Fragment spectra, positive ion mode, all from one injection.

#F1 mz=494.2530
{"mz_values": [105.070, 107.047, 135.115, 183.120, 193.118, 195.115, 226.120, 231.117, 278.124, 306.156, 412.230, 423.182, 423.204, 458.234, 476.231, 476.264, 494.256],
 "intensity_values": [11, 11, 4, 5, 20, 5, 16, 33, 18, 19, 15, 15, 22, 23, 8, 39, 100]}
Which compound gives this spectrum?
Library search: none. Formula: undetermined. Mass differences fit 2 H2O to 458.234. By mass alone: 105.070 C8H9+. Retention time: 288 s.

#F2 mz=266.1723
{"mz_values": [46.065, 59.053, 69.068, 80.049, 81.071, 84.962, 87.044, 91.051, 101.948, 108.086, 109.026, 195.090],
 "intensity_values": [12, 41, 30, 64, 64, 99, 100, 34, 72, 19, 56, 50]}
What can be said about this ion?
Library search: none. Formula: undetermined. By mass alone: 87.044 C4H7O2+, 81.071 C6H9+, 46.065 C2H8N+. Retention time: 292 s.

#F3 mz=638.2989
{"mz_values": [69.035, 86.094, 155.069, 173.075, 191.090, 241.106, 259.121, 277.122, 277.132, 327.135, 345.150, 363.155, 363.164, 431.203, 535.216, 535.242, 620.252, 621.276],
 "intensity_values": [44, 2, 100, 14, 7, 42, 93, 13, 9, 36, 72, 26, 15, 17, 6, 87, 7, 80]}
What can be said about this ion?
Composition C28H48NO15+; not identified further. Likely class: Carboxylic acids and derivatives. A better scan would help confirm this. Retention time: 297 s.
Annotated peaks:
- 621.276 C28H45O15+ (NH3 lost)
- 535.216 C27H35O11+
- 363.164 C16H27O9+
- 345.150 C23H21O3+
- 327.135 C23H19O2+
- 277.122 C19H17O2+
- 241.106 C12H17O5+
- 191.090 C8H15O5+
- 155.069 C8H11O3+
- 69.035 C4H5O+

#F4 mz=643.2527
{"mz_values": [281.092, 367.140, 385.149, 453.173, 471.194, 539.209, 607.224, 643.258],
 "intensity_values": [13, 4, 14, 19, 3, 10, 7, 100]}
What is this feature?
Tentatively CC(O)CC(=O)OC(C)CC(=O)OC(C)CC(=O)OC(C)CC(=O)OC(C)CC(=O)OC(C)CC(=O)OC(C)CC(=O)O (C28H44O15, [M+Na]+). A better scan would help confirm this. Retention time: 297 s.
Annotated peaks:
- 643.258 C28H44NaO15+ precursor
- 367.140 C18H23O8+
Candidates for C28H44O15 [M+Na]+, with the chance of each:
- CC(O)CC(=O)OC(C)CC(=O)OC(C)CC(=O)OC(C)CC(=O)OC(C)CC(=O)OC(C)CC(=O)OC(C)CC(=O)O, p=0.58
- not listed, p=0.42

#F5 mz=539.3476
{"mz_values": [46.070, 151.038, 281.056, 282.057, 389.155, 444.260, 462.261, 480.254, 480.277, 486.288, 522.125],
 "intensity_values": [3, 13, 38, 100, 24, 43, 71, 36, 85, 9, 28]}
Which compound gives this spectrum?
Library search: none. Ranked ion formulas (unconfirmed): C32H47N2O5+, score 0.10. Mass differences fit C3H9N to 480.277. Retention time: 300 s.

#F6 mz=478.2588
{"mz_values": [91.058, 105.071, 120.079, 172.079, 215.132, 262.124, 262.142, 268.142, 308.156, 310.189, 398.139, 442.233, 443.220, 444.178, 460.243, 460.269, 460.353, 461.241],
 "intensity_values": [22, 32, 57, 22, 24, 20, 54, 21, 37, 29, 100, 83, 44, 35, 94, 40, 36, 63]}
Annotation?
Tentative composition C29H36NO5+. Retention time: 302 s.

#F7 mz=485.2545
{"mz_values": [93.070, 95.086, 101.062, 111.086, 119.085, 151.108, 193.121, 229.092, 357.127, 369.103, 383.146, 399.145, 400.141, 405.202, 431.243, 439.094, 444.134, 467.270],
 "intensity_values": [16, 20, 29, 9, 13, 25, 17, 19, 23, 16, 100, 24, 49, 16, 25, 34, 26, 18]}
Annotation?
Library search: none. Formula: undetermined. By mass alone: 95.086 C7H11+, 93.070 C7H9+. Retention time: 302 s.

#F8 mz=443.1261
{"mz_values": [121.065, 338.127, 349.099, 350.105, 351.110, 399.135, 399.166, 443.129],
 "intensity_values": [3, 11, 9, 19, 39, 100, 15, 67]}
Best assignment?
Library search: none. Ranked ion formulas (unconfirmed): C22H23N2O6S+, score 0.09. Mass differences fit CO2 to 399.135. Retention time: 303 s.

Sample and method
Source given for the study: unidentified soil organisms
Acquired on: TripleTOF 5600
Material: soil
Method: positive mode, TripleTOF 5600
Project: Nitrogen deposition soil samples
